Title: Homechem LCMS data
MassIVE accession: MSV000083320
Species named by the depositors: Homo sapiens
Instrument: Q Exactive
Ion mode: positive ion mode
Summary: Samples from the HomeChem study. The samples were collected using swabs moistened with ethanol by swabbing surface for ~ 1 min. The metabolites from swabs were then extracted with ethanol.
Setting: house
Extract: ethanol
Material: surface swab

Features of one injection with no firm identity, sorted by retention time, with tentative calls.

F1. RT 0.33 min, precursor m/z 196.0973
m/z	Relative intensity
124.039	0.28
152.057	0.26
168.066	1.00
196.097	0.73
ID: Ion C10H14NO3+, likely [M]+ of C10H14NO3; structure open.
Peaks:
- 196.097 C10H14NO3+ precursor
- 168.066 C8H10NO3+ (C2H4 lost)
- 124.039 C6H6NO2+ (C4H8O lost)
Chance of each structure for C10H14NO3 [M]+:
- CCOC(=O)c1ccc[n+](CCO)c1 (in silico) 0.17
- CCOC(=O)c1cc[n+](CCO)cc1 (in silico) 0.04
- none of these 0.79

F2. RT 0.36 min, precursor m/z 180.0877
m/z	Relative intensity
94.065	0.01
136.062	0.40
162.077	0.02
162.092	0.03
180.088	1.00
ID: Ion formula probably C7H10N5O+.
Peaks:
- 180.088 C7H10N5O+ precursor
- 162.077 C7H8N5+ (H2O lost)
- 136.062 C5H6N5+ (C2H4O lost)
Chance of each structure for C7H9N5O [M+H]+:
- 2-(6-aminopurin-9-yl)ethanol, Nc1ncnc2c1ncn2CCO 0.29
- 2-(6-imino-7H-purin-1-yl)ethanol, N=c1c2[nH]cnc2ncn1CCO 0.11
- none of these 0.60

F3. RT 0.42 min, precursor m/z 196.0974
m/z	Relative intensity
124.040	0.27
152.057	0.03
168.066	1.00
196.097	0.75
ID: Ion C10H14NO3+, likely [M]+ of C10H14NO3; structure open.
Peaks:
- 196.097 C10H14NO3+ precursor
- 168.066 C8H10NO3+ (C2H4 lost)
- 124.040 C6H6NO2+ (C4H8O lost)
Chance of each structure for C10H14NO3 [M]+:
- CCOC(=O)c1ccc[n+](CCO)c1 (in silico) 0.17
- CCOC(=O)c1cc[n+](CCO)cc1 (in silico) 0.04
- none of these 0.79

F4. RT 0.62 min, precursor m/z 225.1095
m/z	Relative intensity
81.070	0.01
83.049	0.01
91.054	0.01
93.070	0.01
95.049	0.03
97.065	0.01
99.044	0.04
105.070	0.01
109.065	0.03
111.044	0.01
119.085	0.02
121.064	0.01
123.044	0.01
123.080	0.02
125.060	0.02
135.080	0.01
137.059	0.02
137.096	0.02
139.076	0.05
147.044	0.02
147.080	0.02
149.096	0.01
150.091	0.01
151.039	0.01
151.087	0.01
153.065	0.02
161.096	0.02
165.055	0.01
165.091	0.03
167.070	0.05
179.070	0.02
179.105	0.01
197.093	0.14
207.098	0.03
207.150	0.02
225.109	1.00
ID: Ion formula probably C10H18NaO4+. This scan alone may not settle the call.

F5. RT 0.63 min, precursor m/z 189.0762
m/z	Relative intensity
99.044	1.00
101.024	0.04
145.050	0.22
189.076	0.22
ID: Ion formula probably C8H13O5+.
Peaks:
- 189.076 C8H13O5+ precursor
- 145.050 C6H9O4+ (C2H4O lost)
- 101.024 C4H5O3+ (C4H8O2 lost)
- 99.044 C5H7O2+ (C3H6O3 lost)
Chance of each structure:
- 1,4,7-trioxacycloundecane-8,11-dione, O=C1CCC(=O)OCCOCCO1 as [M+H]+ 0.30
- bis(2-hydroxyethyl) butanedioate, O=C(CCC(=O)OCCO)OCCO as [M+H-H2O]+ 0.09
- none of these 0.61

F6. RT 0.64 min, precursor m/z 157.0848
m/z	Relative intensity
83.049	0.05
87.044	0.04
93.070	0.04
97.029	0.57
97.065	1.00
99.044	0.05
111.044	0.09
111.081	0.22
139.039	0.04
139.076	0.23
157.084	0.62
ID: Low-mass fragments fit 111.081 C7H11O+, 111.044 C6H7O2+, 97.065 C6H9O+, 97.029 C5H5O2+, 83.049 C5H7O+. Formula: undetermined. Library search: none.

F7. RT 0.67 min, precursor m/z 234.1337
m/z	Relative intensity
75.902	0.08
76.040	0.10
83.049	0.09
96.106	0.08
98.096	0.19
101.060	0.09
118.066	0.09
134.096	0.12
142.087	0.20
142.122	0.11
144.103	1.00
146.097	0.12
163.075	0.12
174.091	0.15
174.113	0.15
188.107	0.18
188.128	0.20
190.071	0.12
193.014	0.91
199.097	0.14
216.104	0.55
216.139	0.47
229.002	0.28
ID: The ion is C10H20NO5+. This scan alone may not settle the call.

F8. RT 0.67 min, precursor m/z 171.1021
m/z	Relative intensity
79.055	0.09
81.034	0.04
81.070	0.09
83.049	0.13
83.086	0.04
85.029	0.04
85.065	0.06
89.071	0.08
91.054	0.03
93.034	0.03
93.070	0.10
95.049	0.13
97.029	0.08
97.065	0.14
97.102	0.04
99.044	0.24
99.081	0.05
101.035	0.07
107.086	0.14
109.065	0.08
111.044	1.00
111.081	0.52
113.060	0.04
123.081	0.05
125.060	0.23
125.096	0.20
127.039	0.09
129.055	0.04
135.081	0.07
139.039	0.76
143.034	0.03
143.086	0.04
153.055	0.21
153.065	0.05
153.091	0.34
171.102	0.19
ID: Ion C9H15O3+, likely [M+H]+ of C9H14O3; structure open.
Peaks:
- 171.102 C9H15O3+ precursor
- 153.091 C9H13O2+ (H2O lost)
- 127.039 C6H7O3+ (C3H8 lost)
- 125.060 C7H9O2+ (C2H6O lost)
- 113.060 C6H9O2+ (C3H6O lost)
- 111.081 C7H11O+ (C2H4O2 lost)
- 111.044 C6H7O2+ (C3H8O lost)
- 109.065 C7H9O+ (C2H6O2 lost)
- 107.086 C8H11+ (CH2O2 + H2O lost)
- 99.081 C6H11O+ (C3H4O2 lost)
- 99.044 C5H7O2+ (C4H8O lost)
- 97.065 C6H9O+ (C3H6O2 lost)
- 97.029 C5H5O2+ (C4H10O lost)
- 95.049 C6H7O+ (C3H8O2 lost)
- 93.070 C7H9+ (C2H6O3 lost)
- 85.065 C5H9O+ (C4H6O2 lost)
- 85.029 C4H5O2+ (C5H10O lost)
- 83.086 C6H11+ (C3H4O3 lost)
- 83.049 C5H7O+ (C4H8O2 lost)
- 81.070 C6H9+ (C3H6O3 lost)
- 81.034 C5H5O+ (C4H10O2 lost)
- 79.055 C6H7+ (C3H8O3 lost)

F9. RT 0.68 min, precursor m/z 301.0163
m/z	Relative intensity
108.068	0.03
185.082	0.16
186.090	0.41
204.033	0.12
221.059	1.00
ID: Neutral losses: SO3 to 221.059. Candidate ion formulas, none certain: C10H10ClN4O3S+ (score 0.38, explains 96%). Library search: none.

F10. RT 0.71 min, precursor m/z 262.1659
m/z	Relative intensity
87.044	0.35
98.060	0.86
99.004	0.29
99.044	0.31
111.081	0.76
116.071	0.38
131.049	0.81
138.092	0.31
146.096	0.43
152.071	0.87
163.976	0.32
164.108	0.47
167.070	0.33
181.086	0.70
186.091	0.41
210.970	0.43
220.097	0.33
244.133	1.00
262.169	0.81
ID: Ion C12H24NO5+, likely [M+H]+ of C12H23NO5; structure open. This scan alone may not settle the call.
Peaks:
- 181.086 C10H13O3+ (C2H11NO2 lost)
- 167.070 C9H11O3+ (C3H13NO2 lost)
- 164.108 C10H14NO+ (C2H10O4 lost)
- 146.096 C10H12N+ (C2H12O5 lost)
- 138.092 C8H12NO+ (C4H12O4 lost)
- 131.049 C9H7O+ (C3H17NO4 lost)
- 116.071 C5H10NO2+ (C7H14O3 lost)
- 111.081 C7H11O+ (C5H13NO4 lost)
- 99.044 C5H7O2+ (C7H17NO3 lost)
- 98.060 C5H8NO+ (C7H16O4 lost)
- 87.044 C4H7O2+ (C8H17NO3 lost)

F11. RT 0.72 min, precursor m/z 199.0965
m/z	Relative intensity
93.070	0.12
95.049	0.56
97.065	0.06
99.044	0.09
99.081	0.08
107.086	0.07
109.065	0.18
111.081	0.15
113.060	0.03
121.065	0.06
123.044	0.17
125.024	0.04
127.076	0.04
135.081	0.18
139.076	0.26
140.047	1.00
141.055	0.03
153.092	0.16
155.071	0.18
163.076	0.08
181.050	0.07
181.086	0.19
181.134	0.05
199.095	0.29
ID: Ion C10H15O4+, likely [M+H]+ of C10H14O4; structure open. This scan alone may not settle the call.
Peaks:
- 199.095 C10H15O4+ precursor
- 181.086 C10H13O3+ (H2O lost)
- 163.076 C10H11O2+ (2 H2O lost)
- 155.071 C8H11O3+ (C2H4O lost)
- 153.092 C9H13O2+ (CH2O2 lost)
- 140.047 C7H8O3+•
- 139.076 C8H11O2+ (C2H4O2 lost)
- 125.024 C6H5O3+ (C4H10O lost)
- 123.044 C7H7O2+ (C3H8O2 lost)
- 121.065 C8H9O+ (C2H6O3 lost)
- 111.081 C7H11O+ (C3H4O3 lost)
- 109.065 C7H9O+ (C3H6O3 lost)
- 107.086 C8H11+ (C2H4O4 lost)
- 99.081 C6H11O+ (C4H4O3 lost)
- 99.044 C5H7O2+ (C5H8O2 lost)
- 97.065 C6H9O+ (C4H6O3 lost)
- 95.049 C6H7O+ (C4H8O3 lost)
- 93.070 C7H9+ (C3H6O4 lost)

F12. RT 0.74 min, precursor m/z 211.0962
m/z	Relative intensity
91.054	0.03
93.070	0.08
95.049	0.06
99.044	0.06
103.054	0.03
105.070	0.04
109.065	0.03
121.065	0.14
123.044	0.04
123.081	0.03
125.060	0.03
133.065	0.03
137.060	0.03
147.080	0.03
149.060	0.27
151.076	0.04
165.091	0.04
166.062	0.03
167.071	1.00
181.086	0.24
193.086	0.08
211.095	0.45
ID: Ion formula probably C11H15O4+. This scan alone may not settle the call.
Peaks:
- 211.095 C11H15O4+ precursor
- 193.086 C11H13O3+ (H2O lost)
- 181.086 C10H13O3+ (CH2O lost)
- 167.071 C9H11O3+ (C2H4O lost)
- 165.091 C10H13O2+ (CH2O2 lost)
- 151.076 C9H11O2+ (C2H4O2 lost)
- 149.060 C9H9O2+ (C2H6O2 lost)
- 121.065 C8H9O+ (C3H6O3 lost)
- 99.044 C5H7O2+ (C6H8O2 lost)
- 95.049 C6H7O+ (C5H8O3 lost)
- 93.070 C7H9+ (C4H6O4 lost)

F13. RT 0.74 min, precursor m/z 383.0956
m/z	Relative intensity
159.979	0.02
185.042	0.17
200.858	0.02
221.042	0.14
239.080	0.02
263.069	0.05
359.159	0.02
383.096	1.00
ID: [M+Na]+ of C15H20O10; probably COc1cc(C(=O)OC2OC(CO)C(O)C(O)C2O)cc(O)c1OC or a near isomer. This scan alone may not settle the call.
Peaks:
- 383.096 C15H20NaO10+ precursor
- 221.042 C9H10NaO5+ (C6H10O5 lost)
- 185.042 C6H10NaO5+ (C9H10O5 lost)

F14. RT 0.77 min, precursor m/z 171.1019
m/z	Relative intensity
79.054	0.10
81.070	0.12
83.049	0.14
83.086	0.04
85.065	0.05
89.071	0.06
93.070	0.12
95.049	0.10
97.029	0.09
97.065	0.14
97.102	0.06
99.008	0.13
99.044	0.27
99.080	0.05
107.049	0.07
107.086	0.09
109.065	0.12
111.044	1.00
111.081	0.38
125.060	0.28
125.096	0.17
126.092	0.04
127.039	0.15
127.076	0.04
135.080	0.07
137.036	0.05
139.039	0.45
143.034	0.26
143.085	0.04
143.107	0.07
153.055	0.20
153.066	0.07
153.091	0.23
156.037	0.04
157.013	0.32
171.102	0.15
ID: Ion C9H15O3+, likely [M+H]+ of C9H14O3; structure open.
Peaks:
- 171.102 C9H15O3+ precursor
- 153.091 C9H13O2+ (H2O lost)
- 143.107 C8H15O2+ (CO lost)
- 127.076 C7H11O2+ (C2H4O lost)
- 127.039 C6H7O3+ (C3H8 lost)
- 125.060 C7H9O2+ (C2H6O lost)
- 111.081 C7H11O+ (C2H4O2 lost)
- 111.044 C6H7O2+ (C3H8O lost)
- 109.065 C7H9O+ (C2H6O2 lost)
- 107.086 C8H11+ (CH2O2 + H2O lost)
- 107.049 C7H7O+ (C2H8O2 lost)
- 99.080 C6H11O+ (C3H4O2 lost)
- 99.044 C5H7O2+ (C4H8O lost)
- 99.008 C4H3O3+ (C5H12 lost)
- 97.102 C7H13+ (C2H2O3 lost)
- 97.065 C6H9O+ (C3H6O2 lost)
- 97.029 C5H5O2+ (C4H10O lost)
- 95.049 C6H7O+ (C3H8O2 lost)
- 93.070 C7H9+ (C2H6O3 lost)
- 85.065 C5H9O+ (C4H6O2 lost)
- 83.086 C6H11+ (C3H4O3 lost)
- 83.049 C5H7O+ (C4H8O2 lost)
- 81.070 C6H9+ (C3H6O3 lost)
- 79.054 C6H7+ (C3H8O3 lost)

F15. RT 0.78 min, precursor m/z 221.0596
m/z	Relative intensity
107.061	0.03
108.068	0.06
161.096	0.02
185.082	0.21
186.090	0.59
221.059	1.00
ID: Ion C10H10ClN4+, likely [M+H]+ of C10H9ClN4; structure open. This scan alone may not settle the call.
Peaks:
- 221.059 C10H10ClN4+ precursor
- 186.090 C10H10N4+•
- 185.082 C10H9N4+ (HCl lost)
- 107.061 C6H7N2+ (C4H3ClN2 lost)
